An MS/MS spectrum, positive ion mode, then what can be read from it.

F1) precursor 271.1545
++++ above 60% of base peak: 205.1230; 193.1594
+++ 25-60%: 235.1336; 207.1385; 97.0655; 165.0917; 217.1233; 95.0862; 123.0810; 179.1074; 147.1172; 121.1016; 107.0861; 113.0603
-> C14H23O5+; most likely C14H22O5 as [M+H]+. No structure assigned. Estimated probability 0.82. Eluted at 13.0 min.
Possible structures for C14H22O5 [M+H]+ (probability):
- CC1CCC2C(O)COC3OC4(C)CCC1C32OO4, p=9%
- CC1C(O)OC2OC3(C)CCC4CCCC1C42OO3, p=4%
- something else, p=87%
Peak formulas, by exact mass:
- 235.1336: C14H19O3+
- 217.1233: C14H17O2+
- 207.1385: C13H19O2+
- 205.1230: C13H17O2+
- 193.1594: C13H21O+
- 179.1074: C11H15O2+
- 165.0917: C10H13O2+
- 147.1172: C11H15+
- 123.0810: C8H11O+
- 121.1016: C9H13+
- 113.0603: C6H9O2+
- 107.0861: C8H11+
- 97.0655: C6H9O+
- 95.0862: C7H11+

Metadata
Species: Mus musculus
Mass spectrometer: Q-Exactive
Preparation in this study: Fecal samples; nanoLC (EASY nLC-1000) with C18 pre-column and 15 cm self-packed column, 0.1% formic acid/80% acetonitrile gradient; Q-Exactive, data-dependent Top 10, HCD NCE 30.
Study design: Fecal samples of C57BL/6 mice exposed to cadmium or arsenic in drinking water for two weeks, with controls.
Method: nanoLC Q-Exactive positive DDA
Time: 2 weeks exposure
Material: feces
Strain: C57BL/6
Medium: drinking water
Title: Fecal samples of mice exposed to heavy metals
